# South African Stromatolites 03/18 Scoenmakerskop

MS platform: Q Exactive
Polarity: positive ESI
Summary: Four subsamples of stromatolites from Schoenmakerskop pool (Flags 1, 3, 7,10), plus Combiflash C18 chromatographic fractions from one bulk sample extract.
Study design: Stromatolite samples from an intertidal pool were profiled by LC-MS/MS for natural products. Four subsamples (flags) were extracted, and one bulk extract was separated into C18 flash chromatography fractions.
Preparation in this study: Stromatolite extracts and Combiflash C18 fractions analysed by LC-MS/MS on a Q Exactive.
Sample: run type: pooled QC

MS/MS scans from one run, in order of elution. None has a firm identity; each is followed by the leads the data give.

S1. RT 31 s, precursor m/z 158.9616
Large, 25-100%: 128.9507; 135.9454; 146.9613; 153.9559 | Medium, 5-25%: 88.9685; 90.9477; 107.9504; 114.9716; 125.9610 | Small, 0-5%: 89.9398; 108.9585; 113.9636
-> Likely inorganic or metal-containing ion. Estimated probability 0.80.

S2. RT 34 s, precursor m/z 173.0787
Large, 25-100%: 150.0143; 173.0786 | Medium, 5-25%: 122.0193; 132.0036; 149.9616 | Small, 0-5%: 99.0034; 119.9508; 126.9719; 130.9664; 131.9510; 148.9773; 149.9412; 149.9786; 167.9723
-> Best ion formula, uncertain: C6H14NaO4+. The call may need more than this one scan.

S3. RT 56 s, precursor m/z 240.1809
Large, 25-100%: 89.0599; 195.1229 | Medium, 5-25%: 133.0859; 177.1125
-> [M+NH4]+ of C10H22O5, probably 3,6,9,12-Tetraoxatetradecan-1-ol, CCOCCOCCOCCOCCO. Likely class: Organooxygen compounds. Estimated probability 0.73.
Possible structures for C10H22O5 [M+NH4]+ (probability): 3,6,9,12-Tetraoxatetradecan-1-ol, CCOCCOCCOCCOCCO: 0.73; not listed: 0.27
Peak formulas, by exact mass: 195.1229 C8H19O5+ (C2H7N lost); 177.1125 C8H17O4+ (C2H9NO lost); 89.0599 C4H9O2+ (C6H17NO3 lost)

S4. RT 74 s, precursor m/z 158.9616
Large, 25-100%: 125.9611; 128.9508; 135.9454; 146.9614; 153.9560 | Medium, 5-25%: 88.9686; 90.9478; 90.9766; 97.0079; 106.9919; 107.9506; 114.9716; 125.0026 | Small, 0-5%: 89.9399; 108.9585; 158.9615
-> Likely inorganic or metal-containing ion. Estimated probability 0.80.

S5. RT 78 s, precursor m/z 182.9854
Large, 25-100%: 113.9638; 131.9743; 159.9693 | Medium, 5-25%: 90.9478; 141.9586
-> Likely inorganic or metal-containing ion. Estimated probability 0.80.

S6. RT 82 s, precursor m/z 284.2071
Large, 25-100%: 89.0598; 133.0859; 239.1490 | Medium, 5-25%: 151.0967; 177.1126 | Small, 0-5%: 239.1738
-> Tentatively 3,6,9,12,15-Pentaoxaheptadecan-1-ol, CCOCCOCCOCCOCCOCCO (C12H26O6, [M+NH4]+). Estimated probability 0.54.
Possible structures for C12H26O6 [M+NH4]+ (probability): 3,6,9,12,15-Pentaoxaheptadecan-1-ol, CCOCCOCCOCCOCCOCCO: 0.54; not listed: 0.46
Peak formulas, by exact mass: 239.1490 C10H23O6+ (C2H7N lost); 151.0967 C6H15O4+ (C6H15NO2 lost); 133.0859 C6H13O3+ (C6H17NO3 lost); 89.0598 C4H9O2+ (C8H21NO4 lost)

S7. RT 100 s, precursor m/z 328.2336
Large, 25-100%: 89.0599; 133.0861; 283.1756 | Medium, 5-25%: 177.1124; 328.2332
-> Tentatively CCOCCOCCOCCOCCOCCOCCO (C14H30O7, [M+NH4]+). Likely class: Organooxygen compounds. Estimated probability 0.63.
Possible structures for C14H30O7 [M+NH4]+ (probability): CCOCCOCCOCCOCCOCCOCCO: 0.63; not listed: 0.37
Peak formulas, by exact mass: 328.2332 C14H34NO7+ (precursor); 283.1756 C12H27O7+ (C2H7N lost); 177.1124 C8H17O4+ (C6H17NO3 lost); 133.0861 C6H13O3+ (C8H21NO4 lost); 89.0599 C4H9O2+

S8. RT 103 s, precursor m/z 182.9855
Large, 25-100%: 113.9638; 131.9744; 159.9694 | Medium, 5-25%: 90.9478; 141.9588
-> Likely inorganic or metal-containing ion. Estimated probability 0.80.

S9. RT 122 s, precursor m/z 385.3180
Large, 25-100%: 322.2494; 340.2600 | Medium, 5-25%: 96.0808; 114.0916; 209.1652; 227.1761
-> Precursor loses C2H7N to 340.2600. Formula candidates: C20H41N4O3+ (score 0.75, explains 100%). The first would be C20H40N4O3 as [M+H]+. Under C20H41N4O3+: main product ions: 340.2600 C18H34N3O3+, 322.2494 C18H32N3O2+, 227.1761 C12H23N2O2+, 209.1652 C12H21N2O+, 114.0916 C6H12NO+, 96.0808 C6H10N+.

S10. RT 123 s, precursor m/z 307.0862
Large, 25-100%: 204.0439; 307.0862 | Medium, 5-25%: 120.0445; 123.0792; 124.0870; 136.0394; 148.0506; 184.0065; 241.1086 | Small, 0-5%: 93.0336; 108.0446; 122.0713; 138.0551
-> [M+H]+ of C13H14N4O3S, probably Cc1cc(C)nc(NS(=O)(=O)c2ccc(NC=O)cc2)n1. Estimated probability 0.73.
Possible structures for C13H14N4O3S [M+H]+ (probability): Cc1cc(C)nc(NS(=O)(=O)c2ccc(NC=O)cc2)n1: 0.73; not listed: 0.27
Peak formulas, by exact mass: 307.0862 C13H15N4O3S+ (precursor); 241.1086 C13H13N4O+ (H2O2S lost); 204.0439 C6H10N3O3S+ (C7H5N lost); 184.0065 C7H6NO3S+ (C6H9N3 lost); 148.0506 C7H6N3O+ (C6H9NO2S lost); 138.0551 C7H8NO2+ (C6H7N3OS lost); 136.0394 C7H6NO2+ (C6H9N3OS lost); 124.0870 C6H10N3+ (C7H5NO3S lost); 123.0792 C6H9N3+•; 122.0713 C6H8N3+ (C7H7NO3S lost); 120.0445 C7H6NO+ (C6H9N3O2S lost); 108.0446 C6H6NO+ (C7H9N3O2S lost); 93.0336 C6H5O+

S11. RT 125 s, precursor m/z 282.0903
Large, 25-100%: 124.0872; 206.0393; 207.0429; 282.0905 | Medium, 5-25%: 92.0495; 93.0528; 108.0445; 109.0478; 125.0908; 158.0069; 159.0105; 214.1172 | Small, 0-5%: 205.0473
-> Small ions: 124.0872 C6H10N3+, 108.0445 C6H6NO+, 92.0495 C6H6N+.

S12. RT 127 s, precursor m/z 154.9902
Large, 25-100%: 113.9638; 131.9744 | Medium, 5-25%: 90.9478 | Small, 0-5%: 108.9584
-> Likely iron adduct ion: FeC4H7N2O+. Estimated probability 0.92.

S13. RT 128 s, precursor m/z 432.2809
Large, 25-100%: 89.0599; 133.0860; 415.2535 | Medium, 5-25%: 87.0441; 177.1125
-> [M+NH4]+ of C18H38O10, probably Nonaethylene glycol, OCCOCCOCCOCCOCCOCCOCCOCCOCCO. Estimated probability 0.88.
Possible structures for C18H38O10 [M+NH4]+ (probability): Nonaethylene glycol, OCCOCCOCCOCCOCCOCCOCCOCCOCCO: 0.88; not listed: 0.12
Peak formulas, by exact mass: 415.2535 C18H39O10+ (NH3 lost); 177.1125 C8H17O4+; 133.0860 C6H13O3+; 89.0599 C4H9O2+; 87.0441 C4H7O2+

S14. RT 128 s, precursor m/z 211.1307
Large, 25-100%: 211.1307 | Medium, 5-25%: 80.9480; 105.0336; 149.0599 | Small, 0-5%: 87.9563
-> Ion formula C10H20NaO3+; adduct and structure open. Another ion of the same compound would help confirm this.

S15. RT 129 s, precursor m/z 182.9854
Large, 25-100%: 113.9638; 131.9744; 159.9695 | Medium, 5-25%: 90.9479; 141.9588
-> Likely inorganic or metal-containing ion. Estimated probability 0.80.

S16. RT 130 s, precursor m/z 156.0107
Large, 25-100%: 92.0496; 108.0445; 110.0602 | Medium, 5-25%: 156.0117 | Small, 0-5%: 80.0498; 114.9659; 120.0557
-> [M+H-H2O]+ of C6H7NO3S, probably Sulfanilic acid, Nc1ccc(S(=O)(=O)O)cc1. Estimated probability 0.86.
Possible structures for C6H7NO3S [M+H-H2O]+ (probability): Sulfanilic acid, Nc1ccc(S(=O)(=O)O)cc1: 0.86; not listed: 0.14
Peak formulas, by exact mass: 156.0117 C6H6NO2S+ (precursor); 108.0445 C6H6NO+ (OS lost); 92.0496 C6H6N+ (O2S lost); 80.0498 C5H6N+ (CO2S lost)

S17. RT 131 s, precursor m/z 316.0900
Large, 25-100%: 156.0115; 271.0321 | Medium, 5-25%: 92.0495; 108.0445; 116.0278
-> Precursor loses C2H7N to 271.0321. Small ions: 108.0445 C6H6NO+, 92.0495 C6H6N+.

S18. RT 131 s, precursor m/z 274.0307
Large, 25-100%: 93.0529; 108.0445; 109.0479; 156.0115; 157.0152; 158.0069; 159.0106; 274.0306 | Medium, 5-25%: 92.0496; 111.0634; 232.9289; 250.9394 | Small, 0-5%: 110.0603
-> Small ions: 108.0445 C6H6NO+, 92.0496 C6H6N+.

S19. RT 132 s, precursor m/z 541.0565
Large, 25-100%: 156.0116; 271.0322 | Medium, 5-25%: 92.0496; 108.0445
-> Possibly a dimer of the ion at 271.0322. Small ions: 108.0445 C6H6NO+, 92.0496 C6H6N+.
